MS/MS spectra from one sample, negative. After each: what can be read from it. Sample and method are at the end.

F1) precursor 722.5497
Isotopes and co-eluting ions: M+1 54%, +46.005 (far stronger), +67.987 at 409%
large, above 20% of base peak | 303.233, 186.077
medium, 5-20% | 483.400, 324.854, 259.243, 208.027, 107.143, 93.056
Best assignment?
Ion formula probably C42H77NO6P-. This ion alone may not settle the call. Confidence 0.83. Retention 1198 s. CE 30.
Fragment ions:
303.233 C20H31O2-
259.243 C19H31-
93.056 C3H9O3-

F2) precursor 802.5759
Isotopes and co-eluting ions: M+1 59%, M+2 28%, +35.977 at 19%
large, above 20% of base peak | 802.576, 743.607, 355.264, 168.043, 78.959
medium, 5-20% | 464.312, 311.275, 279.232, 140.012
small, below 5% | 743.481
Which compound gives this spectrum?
Ion formula probably C47H81NO7P-. This ion alone may not settle the call. Confidence 0.64. Retention 1194 s. CE 30.
Fragment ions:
802.576 precursor
355.264 C24H35O2-
311.275 C23H35-
168.043 C4H11NO4P-
140.012 C2H7NO4P-
78.959 O3P-

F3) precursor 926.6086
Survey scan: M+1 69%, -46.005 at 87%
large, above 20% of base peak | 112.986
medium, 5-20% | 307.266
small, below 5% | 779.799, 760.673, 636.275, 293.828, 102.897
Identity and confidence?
Ion formula probably C48H90NNaO12P-. This ion alone may not settle the call. Confidence 0.86. Retention 1187 s. CE 30.
Fragment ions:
112.986 C2H2NaO4-

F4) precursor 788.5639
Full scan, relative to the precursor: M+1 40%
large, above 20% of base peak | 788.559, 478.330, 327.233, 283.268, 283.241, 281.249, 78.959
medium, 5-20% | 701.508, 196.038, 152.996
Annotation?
Ion formula probably C46H79NO7P-. Retention 1187 s. CE 30.
Fragment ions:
788.559 precursor
478.330 C24H49NO6P-
327.233 C22H31O2-
281.249 C18H33O2-
196.038 C5H11NO5P-
152.996 C3H6O5P-
78.959 O3P-

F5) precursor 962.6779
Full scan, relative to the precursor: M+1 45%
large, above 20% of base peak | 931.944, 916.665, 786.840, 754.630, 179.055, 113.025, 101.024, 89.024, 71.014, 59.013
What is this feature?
Likely the lipid Hex2Cer 38:1;O2 (C50H95NO13, [M+HCOO]-). Confidence 0.80. Retention 1173 s. CE 30.
Fragment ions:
179.055 C6H11O6-
113.025 C5H5O3-
101.024 C4H5O3-
89.024 C3H5O3-
71.014 C3H3O2-
59.013 C2H3O2-

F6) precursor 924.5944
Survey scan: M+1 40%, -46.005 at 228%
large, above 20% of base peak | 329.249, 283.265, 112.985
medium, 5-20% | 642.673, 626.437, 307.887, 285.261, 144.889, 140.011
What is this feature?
Ion formula probably C50H87NO12P-. This ion alone may not settle the call. Retention 1137 s. CE 30.

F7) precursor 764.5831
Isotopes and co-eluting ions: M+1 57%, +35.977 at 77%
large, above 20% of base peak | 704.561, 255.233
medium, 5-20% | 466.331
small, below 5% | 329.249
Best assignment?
Likely formula C40H82NO7P ([M+HCOO]-, ion C41H83NO9P-). Confidence 0.98. Retention 1158 s. CE 30.
Fragment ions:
704.561 C39H79NO7P- loss of C2H4O2
466.331 C23H49NO6P-
329.249 C22H33O2-
255.233 C16H31O2-

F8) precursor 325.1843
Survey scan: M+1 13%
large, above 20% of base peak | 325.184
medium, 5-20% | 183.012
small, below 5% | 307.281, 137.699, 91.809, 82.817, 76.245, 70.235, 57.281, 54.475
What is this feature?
Ion formula probably C18H29O3S-. A better scan would help confirm this. Retention 1209 s. CE 30.

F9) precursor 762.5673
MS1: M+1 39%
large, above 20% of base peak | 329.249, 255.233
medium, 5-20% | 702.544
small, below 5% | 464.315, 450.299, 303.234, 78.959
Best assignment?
Likely formula C40H80NO7P ([M+HCOO]-, ion C41H81NO9P-). Class: Glycerophospholipids. Confidence 0.88. Retention 1135 s. CE 30.
Fragment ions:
702.544 C39H77NO7P- loss of C2H4O2
329.249 C22H33O2-
255.233 C16H31O2-
78.959 O3P-

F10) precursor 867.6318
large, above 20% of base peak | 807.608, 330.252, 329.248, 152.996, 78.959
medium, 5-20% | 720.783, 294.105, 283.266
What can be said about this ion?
Tentatively the lipid PC O-40:5 (C48H88NO7P, [M+HCOO]-). The selected precursor is its M+1 isotope peak. Confidence 0.52. Retention 1162 s. CE 30.

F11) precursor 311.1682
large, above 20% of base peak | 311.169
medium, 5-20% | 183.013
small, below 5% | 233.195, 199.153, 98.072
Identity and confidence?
Likely formula C17H28O3S ([M-H]-, ion C17H27O3S-). A better scan would help confirm this. Confidence 0.78. Retention 1164 s. CE 30.
Fragment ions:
311.169 precursor
199.153 C12H23S-
183.013 C8H7O3S-
Structure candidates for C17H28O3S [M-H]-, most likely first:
17% C11-LAS, CCCCCCC(CCCC)c1ccc(S(=O)(=O)O)cc1
5% 4-undecan-3-ylbenzenesulfonic acid, CCCCCCCCC(CC)c1ccc(S(=O)(=O)O)cc1
3% 4-undecylbenzenesulfonic acid, CCCCCCCCCCCc1ccc(S(=O)(=O)O)cc1
75% other

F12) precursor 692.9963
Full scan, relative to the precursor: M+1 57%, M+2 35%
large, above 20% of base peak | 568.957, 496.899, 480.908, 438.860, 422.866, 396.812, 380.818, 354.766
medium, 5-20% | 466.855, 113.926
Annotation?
Likely inorganic or metal-containing ion. Confidence 0.80. Retention 1193 s. CE 30.

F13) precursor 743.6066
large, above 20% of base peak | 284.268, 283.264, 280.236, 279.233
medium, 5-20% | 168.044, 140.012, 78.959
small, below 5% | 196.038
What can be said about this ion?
Ion formula probably C42H84N2O6P-. This ion alone may not settle the call. Confidence 0.75. The spectrum may be mixed. Retention 1180 s. CE 30.
Fragment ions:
283.264 C18H35O2-
279.233 C18H31O2-
196.038 C5H11NO5P-
168.044 C4H11NO4P-
140.012 C2H7NO4P-
78.959 O3P-

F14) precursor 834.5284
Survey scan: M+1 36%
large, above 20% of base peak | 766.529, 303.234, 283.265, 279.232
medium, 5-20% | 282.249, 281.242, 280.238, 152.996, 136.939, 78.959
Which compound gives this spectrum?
The ion is C46H77NO10P-. Retention 1163 s. CE 30.

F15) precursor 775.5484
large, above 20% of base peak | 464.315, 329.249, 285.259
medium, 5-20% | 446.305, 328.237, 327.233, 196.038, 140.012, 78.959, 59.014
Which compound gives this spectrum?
Tentatively the lipid PE O-40:7 (C45H78NO7P, [M-H]-). The selected precursor is its M+1 isotope peak. Confidence 0.54. Retention 1202 s. CE 30.

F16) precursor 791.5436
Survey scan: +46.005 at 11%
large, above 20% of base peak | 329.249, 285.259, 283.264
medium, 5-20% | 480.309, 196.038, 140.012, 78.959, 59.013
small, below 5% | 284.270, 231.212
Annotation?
[M-H]- of PE 40:6, C45H78NO8P. The selected precursor is its M+1 isotope peak. Confidence 0.91. Retention 1166 s. CE 30.

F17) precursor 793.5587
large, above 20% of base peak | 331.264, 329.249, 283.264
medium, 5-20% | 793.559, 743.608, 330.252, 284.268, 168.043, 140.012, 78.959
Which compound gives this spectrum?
[M-H]- of PE 40:5, C45H80NO8P. The selected precursor is its M+1 isotope peak. Confidence 0.93. Retention 1187 s. CE 30.

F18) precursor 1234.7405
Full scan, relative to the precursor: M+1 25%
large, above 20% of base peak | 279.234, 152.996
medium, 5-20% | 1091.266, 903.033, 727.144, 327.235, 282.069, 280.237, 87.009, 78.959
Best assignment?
Likely formula C67H112O16P2 ([M-H]-, ion C67H111O16P2-). Class: Glycerophospholipids. The selected precursor is its M+1 isotope peak. Confidence 0.77. Retention 1140 s. CE 30.

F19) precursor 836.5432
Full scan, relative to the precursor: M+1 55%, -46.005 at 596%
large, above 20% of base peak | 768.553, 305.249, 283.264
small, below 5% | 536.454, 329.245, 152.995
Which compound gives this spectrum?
Ion formula probably C46H79NO10P-. This ion alone may not settle the call. Confidence 0.82. Retention 1167 s. CE 30.
Fragment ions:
305.249 C20H33O2-
283.264 C18H35O2-

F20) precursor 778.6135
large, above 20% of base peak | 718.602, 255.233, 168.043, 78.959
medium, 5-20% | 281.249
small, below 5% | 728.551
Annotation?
Likely the lipid SM 36:0;O2 (C41H85N2O6P, [M+HCOO]-). The selected precursor is its M+1 isotope peak. Confidence 0.83. The spectrum may be mixed. Retention 1143 s. CE 30.

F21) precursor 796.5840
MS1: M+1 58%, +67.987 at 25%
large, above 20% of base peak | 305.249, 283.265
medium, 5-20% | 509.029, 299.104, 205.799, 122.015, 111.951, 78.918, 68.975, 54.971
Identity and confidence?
Likely formula C45H84NO8P ([M-H]-, ion C45H83NO8P-). Class: Glycerophospholipids. A better scan would help confirm this. Confidence 0.92. Retention 1146 s. CE 30.
Fragment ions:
305.249 C20H33O2-
283.265 C18H35O2-
Structure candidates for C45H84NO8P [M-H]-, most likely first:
19% CCCCCCCCC=CCC=CCC=CCCCC(=O)OC(COC(=O)CCCCCCCCCCCCCCCCC)COP(=O)(O)OCCN(C)C
5% CCCCCCCCC=CCC=CCC=CCCCC(=O)OCC(COP(=O)(O)OCCN(C)C)OC(=O)CCCCCCCCCCCCCCCCC
76% other

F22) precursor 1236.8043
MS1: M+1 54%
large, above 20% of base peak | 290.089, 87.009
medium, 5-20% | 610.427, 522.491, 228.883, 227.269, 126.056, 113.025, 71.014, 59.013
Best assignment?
[M-H]- of C63H116N2O21; a weak lead is GM3 d20:1/20:0, CCCCCCCCCCCCCCCC=CC(O)C(COC1OC(CO)C(OC2OC(CO)C(O)C(OC3(C(=O)O)CC(O)C(NC(C)=O)C(C(O)C(O)CO)O3)C2O)C(O)C1O)NC(=O)CCCCCCCCCCCCCCCCCCC or something close to it. The selected precursor is its M+1 isotope peak. Confidence 0.52. Retention 1129 s. CE 30.

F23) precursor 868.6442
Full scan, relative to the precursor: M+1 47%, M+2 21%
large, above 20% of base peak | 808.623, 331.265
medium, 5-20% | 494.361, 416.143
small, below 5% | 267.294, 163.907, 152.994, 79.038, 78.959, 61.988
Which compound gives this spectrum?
Likely the lipid PC O-40:4 (C48H90NO7P, [M+HCOO]-). Confidence 0.74. Retention 1208 s. CE 30.
Fragment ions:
808.623 C47H87NO7P- loss of C2H4O2
494.361 C25H53NO6P-
331.265 C22H35O2-
78.959 O3P-

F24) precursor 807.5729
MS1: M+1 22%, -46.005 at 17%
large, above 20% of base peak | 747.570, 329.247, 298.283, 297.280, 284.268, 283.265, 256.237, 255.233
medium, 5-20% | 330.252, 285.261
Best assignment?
Ion formula probably C46H81NO8P-. The selected precursor is its M+1 isotope peak. Confidence 0.87. Retention 1200 s. CE 30.

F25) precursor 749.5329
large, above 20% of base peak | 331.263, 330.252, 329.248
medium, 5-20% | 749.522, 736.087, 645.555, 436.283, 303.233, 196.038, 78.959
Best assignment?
Ion formula probably C43H75NO7P-. The selected precursor is its M+1 isotope peak. Retention 1163 s. CE 30.

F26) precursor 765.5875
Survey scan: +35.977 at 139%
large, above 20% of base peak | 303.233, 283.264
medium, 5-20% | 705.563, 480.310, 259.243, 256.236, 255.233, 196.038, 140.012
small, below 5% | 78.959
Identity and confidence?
Ion formula probably C41H83NO9P-. The selected precursor is its M+1 isotope peak. Confidence 0.53. Retention 1149 s. CE 30.

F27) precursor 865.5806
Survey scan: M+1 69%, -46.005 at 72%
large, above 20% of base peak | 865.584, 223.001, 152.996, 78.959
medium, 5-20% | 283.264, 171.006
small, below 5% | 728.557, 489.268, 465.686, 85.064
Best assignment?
Ion formula probably C45H86O13P-. Confidence 0.87. Retention 1161 s. CE 30.
Fragment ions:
865.584 precursor
283.264 C18H35O2-
223.001 C6H8O7P-
171.006 C3H8O6P-
152.996 C3H6O5P-
78.959 O3P-

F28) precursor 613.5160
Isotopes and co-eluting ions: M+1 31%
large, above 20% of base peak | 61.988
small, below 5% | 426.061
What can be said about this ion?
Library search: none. Candidate ion formulas, none certain: C35H69N2O6- 0.71. Retention 1196 s. CE 30.

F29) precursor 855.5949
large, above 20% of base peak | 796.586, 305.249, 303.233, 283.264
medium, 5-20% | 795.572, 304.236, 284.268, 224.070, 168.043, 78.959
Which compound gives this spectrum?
[M+HCOO]- of PC 38:4, C46H84NO8P. The selected precursor is its M+1 isotope peak. Confidence 0.91. Retention 1144 s. CE 30.

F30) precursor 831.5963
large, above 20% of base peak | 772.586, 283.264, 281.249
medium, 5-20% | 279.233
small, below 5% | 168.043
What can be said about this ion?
Likely the lipid PC 36:2 (C44H84NO8P, [M+HCOO]-). The selected precursor is its M+1 isotope peak. Confidence 0.76. Retention 1183 s. CE 30.

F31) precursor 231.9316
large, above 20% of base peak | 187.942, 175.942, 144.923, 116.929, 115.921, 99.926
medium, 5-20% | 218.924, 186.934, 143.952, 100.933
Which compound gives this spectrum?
Likely inorganic or metal-containing ion. Confidence 0.80. Retention 1170 s. CE 30.

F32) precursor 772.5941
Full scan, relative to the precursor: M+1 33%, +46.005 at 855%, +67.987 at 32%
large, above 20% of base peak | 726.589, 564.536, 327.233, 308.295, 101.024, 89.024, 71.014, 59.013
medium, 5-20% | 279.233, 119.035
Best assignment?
Ion formula probably C43H82NO10-. Confidence 0.85. Retention 1142 s. CE 30.
Fragment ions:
726.589 C42H80NO8- loss of CH2O2
564.536 C36H70NO3-
327.233 C22H31O2-
308.295 C20H38NO-
279.233 C18H31O2-
119.035 C4H7O4-
101.024 C4H5O3-
89.024 C3H5O3-
71.014 C3H3O2-
59.013 C2H3O2-

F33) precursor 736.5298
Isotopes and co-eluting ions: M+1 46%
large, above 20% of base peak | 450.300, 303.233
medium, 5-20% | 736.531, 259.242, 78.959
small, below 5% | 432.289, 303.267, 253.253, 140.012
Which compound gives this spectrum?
Ion formula probably C42H75NO7P-. Retention 1143 s. CE 30.
Fragment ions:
736.531 precursor
450.300 C22H45NO6P-
432.289 C22H43NO5P-
303.233 C20H31O2-
259.242 C19H31-
78.959 O3P-

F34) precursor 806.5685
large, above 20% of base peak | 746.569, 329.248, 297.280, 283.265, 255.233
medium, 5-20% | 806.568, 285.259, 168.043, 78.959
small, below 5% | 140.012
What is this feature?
Ion formula probably C46H81NO8P-. A better scan would help confirm this. Confidence 0.83. The spectrum may be mixed. Retention 1199 s. CE 30.
Fragment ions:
806.568 precursor
329.248 C22H33O2-
297.280 C19H37O2-
285.259 C21H33-
283.265 C18H35O2-
255.233 C16H31O2-
168.043 C4H11NO4P-
78.959 O3P-

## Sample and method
MS platform: Thermo Q Exactive Orbitrap
Run type: pooled QC
Method: negative mode
This injection: genotype: CHCHD10 S55L Het; material: Heart; sample source: Heart; chromatography: Reversed phase; Imtakt Cadenza CD-C18 (150 x 2.1mm, 3um)
Dataset: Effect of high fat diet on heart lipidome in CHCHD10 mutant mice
